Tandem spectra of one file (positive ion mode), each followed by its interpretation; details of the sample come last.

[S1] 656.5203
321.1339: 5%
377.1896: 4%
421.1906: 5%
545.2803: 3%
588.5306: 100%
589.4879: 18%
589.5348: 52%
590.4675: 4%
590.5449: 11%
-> Reads as inorganic or metal-containing ion. (p = 0.80). RT 9.9 min.

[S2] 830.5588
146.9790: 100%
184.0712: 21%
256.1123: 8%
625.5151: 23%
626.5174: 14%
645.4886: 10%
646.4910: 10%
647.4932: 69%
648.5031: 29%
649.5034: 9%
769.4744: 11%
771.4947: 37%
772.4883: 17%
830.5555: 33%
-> Tentative composition C46H82NNaO8P+. Likely class: Glycerophospholipids. (p = 0.78). RT 12.0 min.
Peaks: 772.4883: C42H72NNaO8P+ (C4H10 lost) | 830.5555: C46H82NNaO8P+ (precursor)

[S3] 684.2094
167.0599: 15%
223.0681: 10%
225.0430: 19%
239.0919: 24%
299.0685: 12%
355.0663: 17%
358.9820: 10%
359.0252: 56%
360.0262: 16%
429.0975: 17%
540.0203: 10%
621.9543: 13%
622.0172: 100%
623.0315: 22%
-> Reads as siloxane background ion. This scan alone may not settle the call. (p = 0.91). RT 13.3 min.

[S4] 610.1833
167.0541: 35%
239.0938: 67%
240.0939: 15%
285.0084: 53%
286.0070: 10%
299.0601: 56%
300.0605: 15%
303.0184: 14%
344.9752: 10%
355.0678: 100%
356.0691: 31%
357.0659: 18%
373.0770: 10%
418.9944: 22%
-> Reads as siloxane background ion. (p = 0.95). RT 9.8 min.

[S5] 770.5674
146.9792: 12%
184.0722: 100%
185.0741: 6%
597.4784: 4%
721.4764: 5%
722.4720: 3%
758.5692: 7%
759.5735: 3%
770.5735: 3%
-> Likely formula C43H80NO8P ([M+H]+, ion C43H81NO8P+). Likely class: Glycerophospholipids. (p = 0.86). RT 11.9 min.

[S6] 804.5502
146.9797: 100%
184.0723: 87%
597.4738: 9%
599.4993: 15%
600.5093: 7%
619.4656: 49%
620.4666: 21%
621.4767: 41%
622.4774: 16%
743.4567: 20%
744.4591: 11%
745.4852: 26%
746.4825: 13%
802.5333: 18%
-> Tentative composition C46H79NO8P+. Likely class: Glycerophospholipids. (p = 0.59). RT 9.7 min.
Peaks: 599.4993: C39H67O4+

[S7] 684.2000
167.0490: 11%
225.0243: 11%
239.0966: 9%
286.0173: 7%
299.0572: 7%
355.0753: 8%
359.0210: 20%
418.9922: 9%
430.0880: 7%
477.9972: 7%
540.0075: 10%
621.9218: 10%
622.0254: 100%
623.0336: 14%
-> Reads as siloxane background ion. This scan alone may not settle the call. (p = 0.93). RT 13.8 min.

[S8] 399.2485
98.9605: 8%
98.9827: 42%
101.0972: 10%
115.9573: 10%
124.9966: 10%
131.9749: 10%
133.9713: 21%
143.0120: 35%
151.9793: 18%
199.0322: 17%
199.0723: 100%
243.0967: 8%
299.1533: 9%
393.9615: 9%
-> [M+H]+ of C18H39O7P; best candidate, uncertain: Tri(butoxyethyl)phosphate, CCCCOCCOP(=O)(OCCOCCCC)OCCOCCCC. Likely class: Organic phosphoric acids and derivatives. (p = 0.58). RT 13.2 min.
Chance of each structure for C18H39O7P [M+H]+: Tri(butoxyethyl)phosphate, CCCCOCCOP(=O)(OCCOCCCC)OCCOCCCC: 61% | tris[1-(2-methylpropoxy)ethyl] phosphate, CC(C)COC(C)OP(=O)(OC(C)OCC(C)C)OC(C)OCC(C)C: 7% | other: 32%
Peaks: 98.9827: H4O4P+ | 243.0967: C8H20O6P+ (C10H20O lost)

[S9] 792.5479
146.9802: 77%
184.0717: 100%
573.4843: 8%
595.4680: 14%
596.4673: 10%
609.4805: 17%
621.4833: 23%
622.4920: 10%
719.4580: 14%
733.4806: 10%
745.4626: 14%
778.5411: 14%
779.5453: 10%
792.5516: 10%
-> Tentative composition C43H80NNaO8P+. This scan alone may not settle the call. (p = 0.68). RT 10.6 min.
Peaks: 146.9802: C2H5NaO4P+ | 719.4580: C39H69NaO8P+ (C4H11N lost) | 792.5516: C43H80NNaO8P+ (precursor)

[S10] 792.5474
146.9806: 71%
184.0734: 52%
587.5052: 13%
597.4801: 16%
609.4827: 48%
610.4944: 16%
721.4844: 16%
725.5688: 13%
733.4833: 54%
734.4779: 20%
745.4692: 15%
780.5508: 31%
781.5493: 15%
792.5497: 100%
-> Tentative composition C43H80NNaO8P+. RT 11.6 min.
Peaks: 146.9806: C2H5NaO4P+ | 792.5497: C43H80NNaO8P+ (precursor)

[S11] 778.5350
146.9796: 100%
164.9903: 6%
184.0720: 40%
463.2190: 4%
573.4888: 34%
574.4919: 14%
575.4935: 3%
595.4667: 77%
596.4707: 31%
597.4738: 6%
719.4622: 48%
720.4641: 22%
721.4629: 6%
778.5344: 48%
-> Likely formula C42H78NO8P ([M+Na]+, ion C42H78NNaO8P+). Likely class: Glycerophospholipids. (p = 0.87). RT 9.9 min.
Peaks: 146.9796: C2H5NaO4P+ | 164.9903: C2H7NaO5P+ | 719.4622: C39H69NaO8P+ (C3H9N lost) | 778.5344: C42H78NNaO8P+ (precursor)

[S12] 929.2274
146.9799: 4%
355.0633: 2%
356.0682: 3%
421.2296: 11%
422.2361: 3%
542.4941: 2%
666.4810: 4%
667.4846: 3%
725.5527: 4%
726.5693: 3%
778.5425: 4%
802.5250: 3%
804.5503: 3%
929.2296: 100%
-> Reads as siloxane background ion. This scan alone may not settle the call. (p = 0.93). RT 9.8 min.

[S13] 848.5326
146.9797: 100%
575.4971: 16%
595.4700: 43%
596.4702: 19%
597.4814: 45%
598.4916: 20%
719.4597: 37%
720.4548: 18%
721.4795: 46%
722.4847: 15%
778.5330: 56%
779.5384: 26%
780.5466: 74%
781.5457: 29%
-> Tentative composition C45H80NNaO10P+. This ion alone may not settle the call. (p = 0.61). RT 11.1 min.
Peaks: 146.9797: C2H5NaO4P+

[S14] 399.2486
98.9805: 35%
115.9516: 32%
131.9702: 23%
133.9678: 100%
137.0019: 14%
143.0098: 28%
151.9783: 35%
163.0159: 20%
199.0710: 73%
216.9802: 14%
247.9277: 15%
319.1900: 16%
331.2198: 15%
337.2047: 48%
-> Tentative composition C18H40O7P+. Much of the strong signal is not assigned to this ion. RT 12.7 min.

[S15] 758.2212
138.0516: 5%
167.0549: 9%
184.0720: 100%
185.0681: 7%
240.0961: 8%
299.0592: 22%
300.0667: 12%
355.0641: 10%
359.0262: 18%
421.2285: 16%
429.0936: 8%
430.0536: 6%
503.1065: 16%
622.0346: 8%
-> Reads as siloxane background ion. This scan alone may not settle the call. (p = 0.93). RT 13.1 min.

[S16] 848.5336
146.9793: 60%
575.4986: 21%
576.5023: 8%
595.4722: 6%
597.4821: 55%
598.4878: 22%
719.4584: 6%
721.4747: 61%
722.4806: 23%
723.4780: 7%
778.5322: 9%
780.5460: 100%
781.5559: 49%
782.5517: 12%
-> Tentative composition C45H80NNaO10P+. This ion alone may not settle the call. (p = 0.57). RT 12.0 min.

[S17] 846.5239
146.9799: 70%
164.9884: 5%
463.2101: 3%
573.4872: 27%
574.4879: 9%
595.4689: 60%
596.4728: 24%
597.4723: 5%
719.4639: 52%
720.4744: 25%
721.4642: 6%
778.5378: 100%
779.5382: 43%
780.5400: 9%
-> Tentative composition C45H78NNaO10P+. This ion alone may not settle the call. (p = 0.62). RT 10.2 min.
Peaks: 146.9799: C2H5NaO4P+

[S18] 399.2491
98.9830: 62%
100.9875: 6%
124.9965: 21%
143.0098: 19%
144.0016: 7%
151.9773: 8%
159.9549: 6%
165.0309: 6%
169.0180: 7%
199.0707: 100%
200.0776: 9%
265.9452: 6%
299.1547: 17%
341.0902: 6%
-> [M+H]+ of C18H39O7P; best candidate, uncertain: Tri(butoxyethyl)phosphate, CCCCOCCOP(=O)(OCCOCCCC)OCCOCCCC. Likely class: Organic phosphoric acids and derivatives. (p = 0.58). RT 13.7 min.
Chance of each structure for C18H39O7P [M+H]+: Tri(butoxyethyl)phosphate, CCCCOCCOP(=O)(OCCOCCCC)OCCOCCCC: 67% | tris[1-(2-methylpropoxy)ethyl] phosphate, CC(C)COC(C)OP(=O)(OC(C)OCC(C)C)OC(C)OCC(C)C: 10% | other: 23%
Peaks: 98.9830: H4O4P+ | 143.0098: C2H8O5P+ | 199.0707: C6H16O5P+

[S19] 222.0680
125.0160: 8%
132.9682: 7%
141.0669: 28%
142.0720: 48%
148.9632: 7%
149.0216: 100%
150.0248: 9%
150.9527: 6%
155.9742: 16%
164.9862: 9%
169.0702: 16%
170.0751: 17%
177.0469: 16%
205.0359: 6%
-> Ion formula C12H13ClNO+; adduct and structure open. This scan alone may not settle the call. Much of the strong signal is not assigned to this ion. RT 12.7 min.

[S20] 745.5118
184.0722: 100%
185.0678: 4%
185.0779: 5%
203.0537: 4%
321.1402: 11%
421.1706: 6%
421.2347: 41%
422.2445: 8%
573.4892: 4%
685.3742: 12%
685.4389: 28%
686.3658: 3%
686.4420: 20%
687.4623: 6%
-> Tentative composition C39H74N2O9P+. This scan alone may not settle the call. (p = 0.76). RT 9.9 min.
Peaks: 203.0537: C8H11O6+ | 421.1706: C17H30N2O8P+ | 421.2347: C20H38O7P+ | 685.4389: C37H66O9P+ (C2H8N2 lost) | 687.4623: C36H68N2O8P+ (C3H6O lost)

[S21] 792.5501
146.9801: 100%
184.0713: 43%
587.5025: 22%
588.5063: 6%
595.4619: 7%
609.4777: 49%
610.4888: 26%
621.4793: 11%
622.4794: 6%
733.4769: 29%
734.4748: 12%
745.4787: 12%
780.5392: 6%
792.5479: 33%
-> Tentative composition C43H80NNaO8P+. (p = 0.57). RT 11.1 min.
Peaks: 146.9801: C2H5NaO4P+ | 733.4769: C40H71NaO8P+ (C3H9N lost) | 792.5479: C43H80NNaO8P+ (precursor)

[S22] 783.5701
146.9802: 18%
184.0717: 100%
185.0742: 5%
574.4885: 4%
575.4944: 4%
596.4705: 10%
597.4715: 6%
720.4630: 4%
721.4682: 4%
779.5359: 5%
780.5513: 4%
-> Tentative composition C42H82NNaO8P+. What was isolated is the M+1 isotope of that ion. (p = 0.70). RT 10.0 min.

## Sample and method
Source given for the study: animalia
Acquired on: maXis
Preparation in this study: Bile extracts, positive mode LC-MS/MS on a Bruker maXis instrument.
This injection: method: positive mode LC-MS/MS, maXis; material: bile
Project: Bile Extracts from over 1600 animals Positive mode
